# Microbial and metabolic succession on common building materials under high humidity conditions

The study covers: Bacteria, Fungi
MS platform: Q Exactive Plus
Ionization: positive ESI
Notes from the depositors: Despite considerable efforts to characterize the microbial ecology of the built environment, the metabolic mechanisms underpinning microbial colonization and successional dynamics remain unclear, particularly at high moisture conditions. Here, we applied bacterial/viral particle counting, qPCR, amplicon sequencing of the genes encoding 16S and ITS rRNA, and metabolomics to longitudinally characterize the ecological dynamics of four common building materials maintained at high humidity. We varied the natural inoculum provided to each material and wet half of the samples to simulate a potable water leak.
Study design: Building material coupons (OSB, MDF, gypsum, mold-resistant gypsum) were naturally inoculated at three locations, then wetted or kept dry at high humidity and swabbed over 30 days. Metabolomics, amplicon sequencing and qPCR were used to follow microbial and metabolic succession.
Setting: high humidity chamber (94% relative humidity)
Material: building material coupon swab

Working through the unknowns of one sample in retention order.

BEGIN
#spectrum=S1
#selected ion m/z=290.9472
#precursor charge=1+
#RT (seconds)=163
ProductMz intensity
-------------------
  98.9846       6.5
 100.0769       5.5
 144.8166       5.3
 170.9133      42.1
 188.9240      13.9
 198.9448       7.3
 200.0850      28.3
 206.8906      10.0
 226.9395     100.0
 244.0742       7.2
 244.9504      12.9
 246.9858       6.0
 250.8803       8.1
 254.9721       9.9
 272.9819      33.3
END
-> Likely inorganic or metal-containing ion. Estimated probability 0.80.

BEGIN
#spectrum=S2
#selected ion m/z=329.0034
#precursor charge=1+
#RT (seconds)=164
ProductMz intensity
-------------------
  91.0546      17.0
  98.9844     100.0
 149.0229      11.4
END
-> Ranked ion formulas (unconfirmed): C12H10O9P+ (74% of fragment height). Fragments with one fitting formula: 91.0546 C7H7+. Often a marker: 91.0546 (benzyl or tropylium); isomers are possible.

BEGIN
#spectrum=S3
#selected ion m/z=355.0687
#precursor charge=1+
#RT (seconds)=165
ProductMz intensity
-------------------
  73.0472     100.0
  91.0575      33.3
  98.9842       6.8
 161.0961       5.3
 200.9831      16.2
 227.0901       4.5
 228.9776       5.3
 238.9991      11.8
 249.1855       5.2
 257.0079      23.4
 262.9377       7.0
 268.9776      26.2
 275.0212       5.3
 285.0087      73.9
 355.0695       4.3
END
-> Likely siloxane background ion. Estimated probability 0.95.

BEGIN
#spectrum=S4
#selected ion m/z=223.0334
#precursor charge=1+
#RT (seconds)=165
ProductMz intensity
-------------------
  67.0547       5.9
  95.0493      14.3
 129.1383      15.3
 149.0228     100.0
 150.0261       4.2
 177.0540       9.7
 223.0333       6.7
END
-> Composition C5H13NaO6P+; not identified further. This ion alone may not settle the call. Some main peaks are unassigned, so the spectrum may be mixed.

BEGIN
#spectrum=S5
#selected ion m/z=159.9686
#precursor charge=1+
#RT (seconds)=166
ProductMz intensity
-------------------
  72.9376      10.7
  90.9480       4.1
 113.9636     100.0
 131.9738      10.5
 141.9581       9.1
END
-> Likely inorganic or metal-containing ion. Estimated probability 0.80.

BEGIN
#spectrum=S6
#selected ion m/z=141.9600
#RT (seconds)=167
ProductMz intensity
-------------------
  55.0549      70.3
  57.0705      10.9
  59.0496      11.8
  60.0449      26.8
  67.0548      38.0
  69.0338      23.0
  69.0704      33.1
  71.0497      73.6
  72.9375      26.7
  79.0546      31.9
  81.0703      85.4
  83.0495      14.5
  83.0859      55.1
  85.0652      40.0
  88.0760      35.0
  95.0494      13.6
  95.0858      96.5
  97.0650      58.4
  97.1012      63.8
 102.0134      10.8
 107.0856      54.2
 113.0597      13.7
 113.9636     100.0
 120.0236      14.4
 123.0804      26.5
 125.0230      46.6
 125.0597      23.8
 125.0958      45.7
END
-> No confident match or formula.

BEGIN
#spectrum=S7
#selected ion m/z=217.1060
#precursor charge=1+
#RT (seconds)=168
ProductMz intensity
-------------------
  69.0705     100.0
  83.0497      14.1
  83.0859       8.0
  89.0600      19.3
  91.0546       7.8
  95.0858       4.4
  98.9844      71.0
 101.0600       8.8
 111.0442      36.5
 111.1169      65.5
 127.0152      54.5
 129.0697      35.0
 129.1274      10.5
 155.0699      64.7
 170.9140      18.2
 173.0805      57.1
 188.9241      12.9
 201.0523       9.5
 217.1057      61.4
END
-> C10H17O5+; most likely C10H16O5 as [M+H]+. No structure assigned. A better scan would help confirm this. Estimated probability 0.82.
Peaks:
- 69.0705 C5H9+
- 83.0497 C5H7O+
- 83.0859 C6H11+
- 89.0600 C4H9O2+
- 91.0546 C7H7+
- 95.0858 C7H11+
- 101.0600 C5H9O2+
- 111.0442 C6H7O2+
- 111.1169 C8H15+
- 129.1274 C8H17O+ (loss of C2O4)
- 155.0699 C8H11O3+ (loss of C2H6O2)
- 173.0805 C8H13O4+ (loss of C2H4O)
- 217.1057 C10H17O5+ (precursor)
Candidates, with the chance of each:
- Lactone G (AA-DEG), O=C1CCCCC(=O)OCCOCCO1 as [M+H]+ (0.26)
- bis(2-hydroxyethyl) hexanedioate, O=C(CCCCC(=O)OCCO)OCCO as [M+H-H2O]+ (0.08)
- 6-[2-(2-hydroxyethoxy)ethoxy]-6-oxohexanoic acid, O=C(O)CCCCC(=O)OCCOCCO as [M+H-H2O]+ (0.03)
- not listed (0.63)

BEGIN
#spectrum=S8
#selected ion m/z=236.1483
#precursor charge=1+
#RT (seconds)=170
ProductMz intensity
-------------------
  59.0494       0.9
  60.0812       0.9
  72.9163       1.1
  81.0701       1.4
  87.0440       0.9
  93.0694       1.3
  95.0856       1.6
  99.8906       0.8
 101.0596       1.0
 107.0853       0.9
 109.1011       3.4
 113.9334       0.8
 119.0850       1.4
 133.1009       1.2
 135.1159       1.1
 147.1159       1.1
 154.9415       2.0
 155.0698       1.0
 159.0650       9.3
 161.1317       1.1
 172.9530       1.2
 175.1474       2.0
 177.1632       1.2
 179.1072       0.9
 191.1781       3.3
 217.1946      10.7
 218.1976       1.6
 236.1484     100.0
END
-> Best ion formula, uncertain: C10H22NO5+. A better scan would help confirm this.

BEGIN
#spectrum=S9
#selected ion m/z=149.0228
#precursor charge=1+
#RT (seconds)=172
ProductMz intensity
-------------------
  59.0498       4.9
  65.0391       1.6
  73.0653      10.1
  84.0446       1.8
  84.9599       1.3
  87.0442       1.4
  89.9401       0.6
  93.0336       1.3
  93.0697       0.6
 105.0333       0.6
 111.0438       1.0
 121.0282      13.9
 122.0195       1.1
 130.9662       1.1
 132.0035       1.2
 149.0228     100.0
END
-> Composition C8H5O3+; not identified further.

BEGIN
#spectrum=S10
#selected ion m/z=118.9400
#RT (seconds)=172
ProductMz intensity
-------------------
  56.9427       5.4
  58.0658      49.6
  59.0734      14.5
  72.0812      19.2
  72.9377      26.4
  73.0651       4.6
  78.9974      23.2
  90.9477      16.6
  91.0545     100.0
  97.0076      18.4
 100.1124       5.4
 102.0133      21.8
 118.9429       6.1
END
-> Unknown.

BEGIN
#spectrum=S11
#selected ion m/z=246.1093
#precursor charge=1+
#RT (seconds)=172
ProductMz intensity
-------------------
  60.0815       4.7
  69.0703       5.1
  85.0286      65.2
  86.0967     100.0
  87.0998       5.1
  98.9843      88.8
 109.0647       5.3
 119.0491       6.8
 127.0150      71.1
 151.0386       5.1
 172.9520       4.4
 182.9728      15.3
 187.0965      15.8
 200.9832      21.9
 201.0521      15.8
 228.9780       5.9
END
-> Ranked ion formulas (unconfirmed): C7H21NO6P+ (65% of fragment height). Mass differences fit C2H7N to 201.0521. Fragments with one fitting formula: 109.0647 C7H9O+, 86.0967 C5H12N+, 85.0286 C4H5O2+, 69.0703 C5H9+. Often a marker: 86.0967 (leucine or isoleucine immonium), 85.0286 (the acylcarnitine marker); isomers are possible.

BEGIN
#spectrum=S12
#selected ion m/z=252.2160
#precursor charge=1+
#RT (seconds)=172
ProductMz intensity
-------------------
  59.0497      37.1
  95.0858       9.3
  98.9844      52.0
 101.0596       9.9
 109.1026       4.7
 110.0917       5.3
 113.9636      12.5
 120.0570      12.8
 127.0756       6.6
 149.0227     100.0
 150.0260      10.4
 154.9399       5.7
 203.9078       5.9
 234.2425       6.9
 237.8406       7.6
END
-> Unknown.

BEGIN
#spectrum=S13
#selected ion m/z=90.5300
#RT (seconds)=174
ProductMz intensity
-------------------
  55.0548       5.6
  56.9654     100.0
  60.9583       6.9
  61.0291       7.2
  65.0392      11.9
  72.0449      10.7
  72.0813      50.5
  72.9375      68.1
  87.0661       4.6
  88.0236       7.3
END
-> No annotation.

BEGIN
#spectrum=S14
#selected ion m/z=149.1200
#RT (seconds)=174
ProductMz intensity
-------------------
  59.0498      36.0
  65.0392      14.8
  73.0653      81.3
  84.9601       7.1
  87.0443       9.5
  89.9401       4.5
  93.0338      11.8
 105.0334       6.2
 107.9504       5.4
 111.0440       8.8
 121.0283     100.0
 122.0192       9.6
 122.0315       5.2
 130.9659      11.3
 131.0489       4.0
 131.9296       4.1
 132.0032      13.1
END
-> Not annotated.

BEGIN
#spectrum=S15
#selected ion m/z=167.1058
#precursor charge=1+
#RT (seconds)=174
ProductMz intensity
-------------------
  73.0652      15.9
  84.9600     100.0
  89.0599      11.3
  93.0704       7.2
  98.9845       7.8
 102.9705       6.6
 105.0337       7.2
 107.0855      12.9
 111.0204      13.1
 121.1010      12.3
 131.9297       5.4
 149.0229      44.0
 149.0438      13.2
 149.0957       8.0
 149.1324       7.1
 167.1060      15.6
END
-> C10H15O2+; most likely C10H14O2 as [M+H]+. No structure assigned. Some main peaks are unassigned, so the spectrum may be mixed.

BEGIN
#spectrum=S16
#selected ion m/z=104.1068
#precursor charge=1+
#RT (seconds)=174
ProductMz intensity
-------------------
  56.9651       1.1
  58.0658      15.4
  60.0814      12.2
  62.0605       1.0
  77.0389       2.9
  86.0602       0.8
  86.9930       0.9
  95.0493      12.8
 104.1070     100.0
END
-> [M]+ of C5H14NO, probably Choline, C[N+](C)(C)CCO. Estimated probability 0.73.
Peaks:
- 58.0658 C3H8N+ dimethyliminium
- 60.0814 C3H10N+ protonated trimethylamine
- 62.0605 C2H8NO+ (loss of C3H6)
- 104.1070 C5H14NO+ (precursor)
Candidates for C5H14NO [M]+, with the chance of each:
- Choline, C[N+](C)(C)CCO (0.73)
- not listed (0.27)

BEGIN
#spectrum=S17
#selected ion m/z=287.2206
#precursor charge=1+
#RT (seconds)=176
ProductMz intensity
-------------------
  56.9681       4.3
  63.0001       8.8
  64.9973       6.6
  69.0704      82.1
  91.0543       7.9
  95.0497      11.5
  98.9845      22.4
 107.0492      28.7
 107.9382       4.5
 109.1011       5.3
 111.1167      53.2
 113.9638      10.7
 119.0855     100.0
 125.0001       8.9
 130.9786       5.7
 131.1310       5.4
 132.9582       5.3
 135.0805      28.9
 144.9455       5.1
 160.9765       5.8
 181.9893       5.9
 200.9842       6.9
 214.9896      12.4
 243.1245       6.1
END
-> [M+H]+ of C16H30O4, probably 2,2,4-Trimethyl-1,3-pentadienol diisobutyrate, CC(C)C(=O)OCC(C)(C)C(OC(=O)C(C)C)C(C)C. Estimated probability 0.79.
Peaks:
- 69.0704 C5H9+
- 91.0543 C7H7+
- 95.0497 C6H7O+
- 107.0492 C7H7O+
- 109.1011 C8H13+
- 111.1167 C8H15+
- 119.0855 C9H11+
- 135.0805 C9H11O+
Candidates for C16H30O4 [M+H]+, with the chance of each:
- 2,2,4-Trimethyl-1,3-pentadienol diisobutyrate, CC(C)C(=O)OCC(C)(C)C(OC(=O)C(C)C)C(C)C (0.79)
- not listed (0.21)

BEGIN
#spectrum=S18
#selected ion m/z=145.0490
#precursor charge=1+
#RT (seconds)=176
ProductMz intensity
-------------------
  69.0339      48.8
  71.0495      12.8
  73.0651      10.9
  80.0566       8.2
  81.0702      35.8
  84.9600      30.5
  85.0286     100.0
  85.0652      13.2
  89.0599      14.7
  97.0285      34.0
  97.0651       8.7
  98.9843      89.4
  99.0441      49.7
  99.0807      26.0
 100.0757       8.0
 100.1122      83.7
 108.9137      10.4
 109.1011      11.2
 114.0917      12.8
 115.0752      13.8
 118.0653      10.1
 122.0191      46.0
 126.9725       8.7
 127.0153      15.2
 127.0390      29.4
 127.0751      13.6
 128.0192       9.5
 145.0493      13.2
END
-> Composition C6H9O4+; not identified further.

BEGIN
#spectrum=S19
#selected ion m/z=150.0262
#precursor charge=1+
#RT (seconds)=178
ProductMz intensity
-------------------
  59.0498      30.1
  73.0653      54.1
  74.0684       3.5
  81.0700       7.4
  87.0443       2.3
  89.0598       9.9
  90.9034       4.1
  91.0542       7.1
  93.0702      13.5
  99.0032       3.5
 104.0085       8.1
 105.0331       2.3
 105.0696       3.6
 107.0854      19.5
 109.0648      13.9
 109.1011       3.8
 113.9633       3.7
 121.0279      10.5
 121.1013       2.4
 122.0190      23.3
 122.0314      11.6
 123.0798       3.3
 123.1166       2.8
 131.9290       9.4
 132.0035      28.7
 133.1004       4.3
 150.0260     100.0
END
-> Best ion formula, uncertain: C8H5O3+. What was isolated is the M+1 isotope of that ion.
